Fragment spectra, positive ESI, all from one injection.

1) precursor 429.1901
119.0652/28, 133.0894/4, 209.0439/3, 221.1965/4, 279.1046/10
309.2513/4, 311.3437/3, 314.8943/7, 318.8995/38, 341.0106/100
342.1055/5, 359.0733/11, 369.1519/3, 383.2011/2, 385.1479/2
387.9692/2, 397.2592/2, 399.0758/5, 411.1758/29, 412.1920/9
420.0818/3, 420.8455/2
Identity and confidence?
Reads as metal adduct ion. This scan alone may not settle the call. (p = 0.95). Retention time: 7.2 min.

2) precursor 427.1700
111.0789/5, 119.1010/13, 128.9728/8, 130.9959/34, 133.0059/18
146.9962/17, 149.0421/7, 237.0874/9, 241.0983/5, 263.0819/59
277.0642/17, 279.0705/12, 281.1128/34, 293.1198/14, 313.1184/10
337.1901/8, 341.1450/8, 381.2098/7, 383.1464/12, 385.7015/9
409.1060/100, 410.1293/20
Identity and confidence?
Best ion formula, uncertain: C22H28NaO7+. This scan alone may not settle the call. Retention time: 7.3 min.

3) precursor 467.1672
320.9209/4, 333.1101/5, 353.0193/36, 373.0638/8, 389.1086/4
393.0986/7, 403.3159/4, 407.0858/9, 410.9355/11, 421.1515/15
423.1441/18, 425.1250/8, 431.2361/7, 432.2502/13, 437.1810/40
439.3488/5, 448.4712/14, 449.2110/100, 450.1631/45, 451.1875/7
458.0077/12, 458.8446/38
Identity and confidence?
Best ion formula, uncertain: C24H28NaO8+. This scan alone may not settle the call. Some main peaks are unassigned, so the spectrum may be mixed. Retention time: 7.4 min.

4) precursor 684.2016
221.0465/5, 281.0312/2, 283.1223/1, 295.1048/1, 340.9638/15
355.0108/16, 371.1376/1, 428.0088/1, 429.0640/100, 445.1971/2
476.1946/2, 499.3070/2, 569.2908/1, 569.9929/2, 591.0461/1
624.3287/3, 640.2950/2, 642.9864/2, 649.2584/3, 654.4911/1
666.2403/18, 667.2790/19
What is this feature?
Reads as siloxane background ion. This scan alone may not settle the call. (p = 0.93). Retention time: 7.4 min.

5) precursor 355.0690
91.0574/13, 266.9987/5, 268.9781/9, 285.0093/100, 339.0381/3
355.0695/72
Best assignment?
Reads as siloxane background ion. (p = 0.95). Retention time: 7.5 min.

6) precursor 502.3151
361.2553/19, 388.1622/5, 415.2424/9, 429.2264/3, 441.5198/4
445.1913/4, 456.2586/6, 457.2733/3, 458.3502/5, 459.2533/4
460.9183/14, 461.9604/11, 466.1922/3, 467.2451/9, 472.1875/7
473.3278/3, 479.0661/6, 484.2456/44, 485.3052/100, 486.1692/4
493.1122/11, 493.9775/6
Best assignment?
Best ion formula, uncertain: C29H44NO6+. This scan alone may not settle the call. Some main peaks are unassigned, so the spectrum may be mixed. Retention time: 7.6 min.

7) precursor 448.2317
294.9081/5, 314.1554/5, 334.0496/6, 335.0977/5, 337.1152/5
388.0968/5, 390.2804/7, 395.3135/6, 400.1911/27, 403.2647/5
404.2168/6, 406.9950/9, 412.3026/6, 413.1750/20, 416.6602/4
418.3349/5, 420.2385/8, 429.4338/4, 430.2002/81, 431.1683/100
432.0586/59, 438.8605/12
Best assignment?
Best ion formula, uncertain: C24H34NO7+. This ion alone may not settle the call. Some main peaks are unassigned, so the spectrum may be mixed. Retention time: 7.7 min.

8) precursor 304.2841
91.0542/3 (C7H7+), 106.0862/5 (C4H12NO2+), 118.0861/2 (C5H12NO2+), 122.0810/9 (C4H12NO3+), 212.2369/4 (C14H30N+ loss of C3H8O3)
241.1432/1, 256.2631/19 (C16H34NO+ loss of CH4O2), 268.2638/1, 285.2616/1, 286.2738/13 (C17H36NO2+ loss of H2O)
304.2833/100 (C17H38NO3+ precursor)
Best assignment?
[M+H]+ of C17H37NO3; a weak lead is N,N-bis(2-hydroxyethyl)tridecan-1-amine oxide, CCCCCCCCCCCCC[N+]([O-])(CCO)CCO or something close to it. Likely class: Organonitrogen compounds. (p = 0.51). Retention time: 7.7 min.
Structure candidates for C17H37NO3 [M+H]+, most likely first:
  N,N-bis(2-hydroxyethyl)tridecan-1-amine oxide, CCCCCCCCCCCCC[N+]([O-])(CCO)CCO 0.38
  something else 0.62

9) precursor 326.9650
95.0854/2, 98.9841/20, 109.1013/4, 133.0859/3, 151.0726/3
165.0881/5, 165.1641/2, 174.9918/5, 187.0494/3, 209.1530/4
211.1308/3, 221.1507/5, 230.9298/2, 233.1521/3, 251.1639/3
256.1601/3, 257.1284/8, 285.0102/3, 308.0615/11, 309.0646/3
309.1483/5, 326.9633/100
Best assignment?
Small ions: 109.1013 C8H13+, 95.0854 C7H11+. Retention time: 7.7 min.

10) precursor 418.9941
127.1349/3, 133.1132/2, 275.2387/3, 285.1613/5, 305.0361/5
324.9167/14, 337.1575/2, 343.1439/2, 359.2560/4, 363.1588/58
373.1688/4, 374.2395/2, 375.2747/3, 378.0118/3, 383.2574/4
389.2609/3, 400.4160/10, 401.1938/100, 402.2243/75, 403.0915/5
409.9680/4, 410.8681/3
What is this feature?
Reads as inorganic or metal-containing ion. This scan alone may not settle the call. (p = 0.78). Retention time: 7.8 min.

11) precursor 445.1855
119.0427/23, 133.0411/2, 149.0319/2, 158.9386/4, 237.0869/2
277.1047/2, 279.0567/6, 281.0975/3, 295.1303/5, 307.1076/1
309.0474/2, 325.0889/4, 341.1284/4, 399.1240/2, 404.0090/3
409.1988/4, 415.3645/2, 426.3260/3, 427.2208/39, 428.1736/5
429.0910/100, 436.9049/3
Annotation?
The ion is C24H29O8+. This scan alone may not settle the call. Some main peaks are unassigned, so the spectrum may be mixed. Retention time: 7.8 min.

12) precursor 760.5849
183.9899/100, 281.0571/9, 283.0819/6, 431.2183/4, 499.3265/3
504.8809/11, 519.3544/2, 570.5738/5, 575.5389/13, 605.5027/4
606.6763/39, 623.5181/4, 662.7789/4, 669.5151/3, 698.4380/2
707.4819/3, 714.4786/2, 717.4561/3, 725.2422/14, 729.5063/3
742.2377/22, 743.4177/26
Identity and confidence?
Best ion formula, uncertain: C42H83NO8P+. This scan alone may not settle the call. Some main peaks are unassigned, so the spectrum may be mixed. Retention time: 7.9 min.

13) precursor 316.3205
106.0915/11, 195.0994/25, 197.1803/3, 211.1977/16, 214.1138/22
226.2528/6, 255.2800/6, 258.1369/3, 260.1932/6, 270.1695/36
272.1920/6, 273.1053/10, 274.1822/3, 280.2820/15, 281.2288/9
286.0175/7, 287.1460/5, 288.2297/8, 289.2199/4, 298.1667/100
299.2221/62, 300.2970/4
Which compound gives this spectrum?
Best ion formula, uncertain: C19H42NO2+. Some main peaks are unassigned, so the spectrum may be mixed. Retention time: 8.1 min.

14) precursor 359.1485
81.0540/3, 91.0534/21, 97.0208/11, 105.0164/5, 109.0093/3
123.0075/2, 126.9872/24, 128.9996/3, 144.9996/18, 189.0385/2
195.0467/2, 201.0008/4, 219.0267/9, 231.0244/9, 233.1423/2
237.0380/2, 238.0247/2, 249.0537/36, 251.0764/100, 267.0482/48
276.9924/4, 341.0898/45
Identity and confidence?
Best ion formula, uncertain: C20H23O6+. This scan alone may not settle the call. Some main peaks are unassigned, so the spectrum may be mixed. Retention time: 8.2 min.

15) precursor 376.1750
91.0541/100 (C7H7+), 107.0491/16 (C7H7O+), 111.0430/10 (C6H7O2+), 117.0709/6, 129.0543/28 (C6H9O3+)
147.0648/67 (C6H11O4+), 173.0314/5, 187.7898/6, 191.1063/24 (C12H15O2+), 192.9524/5
209.1164/25 (C12H17O3+), 220.7934/6, 225.0930/6, 231.1501/6, 242.2008/6
247.0304/6, 287.1375/20, 300.8500/6, 340.0726/9, 340.2538/14
357.2882/6
What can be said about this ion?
C20H26NO6+; most likely C20H22O6 as [M+NH4]+. No structure assigned. (p = 0.82). Retention time: 8.2 min.
Structure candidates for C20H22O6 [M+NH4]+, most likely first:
  OCC(O)C1OC(c2ccccc2)OC2COC(c3ccccc3)OC21 0.13
  OC1COC(c2ccccc2)OC1C(O)C1COC(c2ccccc2)O1 0.08
  OCC1OC(c2ccccc2)OC2C(CO)OC(c3ccccc3)OC12 0.08
  OC(C1COC(c2ccccc2)O1)C(O)C1COC(c2ccccc2)O1 0.07
  OC1COC(c2ccccc2)OC(C2COC(c3ccccc3)O2)C1O 0.05
  something else 0.59

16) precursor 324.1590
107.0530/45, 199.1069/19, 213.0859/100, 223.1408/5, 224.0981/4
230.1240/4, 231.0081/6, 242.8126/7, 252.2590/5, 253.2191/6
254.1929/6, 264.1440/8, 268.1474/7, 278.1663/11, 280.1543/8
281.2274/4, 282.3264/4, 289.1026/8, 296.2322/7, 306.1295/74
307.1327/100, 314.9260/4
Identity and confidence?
Best ion formula, uncertain: C20H22NO3+. Some main peaks are unassigned, so the spectrum may be mixed. Retention time: 8.3 min.

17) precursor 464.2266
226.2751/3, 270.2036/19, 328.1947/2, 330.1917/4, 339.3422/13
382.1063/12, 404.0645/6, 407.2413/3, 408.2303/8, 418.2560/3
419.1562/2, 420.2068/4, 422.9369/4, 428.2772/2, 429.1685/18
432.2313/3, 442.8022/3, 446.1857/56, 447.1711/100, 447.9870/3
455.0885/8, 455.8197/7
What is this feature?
Best ion formula, uncertain: C24H34NO8+. This scan alone may not settle the call. Some main peaks are unassigned, so the spectrum may be mixed. Retention time: 8.3 min.

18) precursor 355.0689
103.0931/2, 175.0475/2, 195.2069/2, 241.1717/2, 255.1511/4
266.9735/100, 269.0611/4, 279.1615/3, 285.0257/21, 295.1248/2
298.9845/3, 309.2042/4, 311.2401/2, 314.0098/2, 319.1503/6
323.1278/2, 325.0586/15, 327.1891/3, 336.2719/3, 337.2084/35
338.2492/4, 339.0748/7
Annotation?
Reads as siloxane background ion. This scan alone may not settle the call. (p = 0.93). Retention time: 8.6 min.

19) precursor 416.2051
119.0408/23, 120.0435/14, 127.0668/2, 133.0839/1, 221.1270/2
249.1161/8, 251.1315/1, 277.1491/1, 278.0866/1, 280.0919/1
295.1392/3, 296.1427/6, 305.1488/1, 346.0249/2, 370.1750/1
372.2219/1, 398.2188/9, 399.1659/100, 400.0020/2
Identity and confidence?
Best ion formula, uncertain: C23H30NO6+. This scan alone may not settle the call. Retention time: 8.6 min.

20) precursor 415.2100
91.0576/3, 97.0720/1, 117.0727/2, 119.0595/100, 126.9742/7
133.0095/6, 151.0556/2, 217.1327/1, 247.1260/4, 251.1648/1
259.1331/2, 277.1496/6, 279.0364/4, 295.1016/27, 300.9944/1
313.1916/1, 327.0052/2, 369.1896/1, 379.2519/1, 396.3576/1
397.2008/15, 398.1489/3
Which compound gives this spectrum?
Neutral losses: H2O to 397.2008. Small ions: 119.0595 C7H7N2+. Retention time: 8.6 min.

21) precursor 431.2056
117.0170/7, 119.0497/100 (C8H7O+), 132.9808/4, 135.0059/12, 148.9855/4
223.0998/21, 249.0908/5, 251.1017/33, 263.0736/5, 267.0940/18
279.0910/11, 293.0511/9, 297.1513/4, 311.1039/22, 318.9826/8
320.1055/6, 320.9017/10, 342.9886/6, 395.1832/4, 401.2049/8
413.1961/87 (C24H29O6+ loss of H2O), 414.0858/4
What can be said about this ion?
The ion is C24H31O7+. This scan alone may not settle the call. (p = 0.96). Retention time: 8.7 min.

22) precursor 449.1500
106.0778/3, 107.0814/2, 119.0853/15 (C9H11+), 120.0887/8, 121.0919/1
147.1164/2, 151.0750/7 (C9H11O2+), 152.0784/3, 260.9921/14 (C5H11O8P2+), 269.1265/2
313.1386/3, 337.0230/71 (C11H15O8P2+), 393.0852/100 (C15H23O8P2+ loss of C4H8), 393.1440/1, 449.1478/13 (C19H31O8P2+ precursor)
Identity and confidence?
Best ion formula, uncertain: C19H31O8P2+. This scan alone may not settle the call. (p = 0.58). Retention time: 8.7 min.
Structure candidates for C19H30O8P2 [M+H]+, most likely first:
  CC(C)(C)c1ccc(OP2(=O)OCC3(COP(=O)(O)OC3)CO2)c(C(C)(C)C)c1 0.28
  something else 0.72

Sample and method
Source: Homo sapiens
MS platform: LTQ Orbitrap Velos
Preparation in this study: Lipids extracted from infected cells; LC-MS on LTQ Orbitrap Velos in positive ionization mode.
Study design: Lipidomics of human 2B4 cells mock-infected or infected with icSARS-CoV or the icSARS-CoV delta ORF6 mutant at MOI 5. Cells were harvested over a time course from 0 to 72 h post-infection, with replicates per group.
This injection: treatment: mock infection; material: cells; dose: MOI 5; strain: 2B4; time: 48 h post-infection; method: lipidomics, positive ionization, LTQ Orbitrap Velos
Project: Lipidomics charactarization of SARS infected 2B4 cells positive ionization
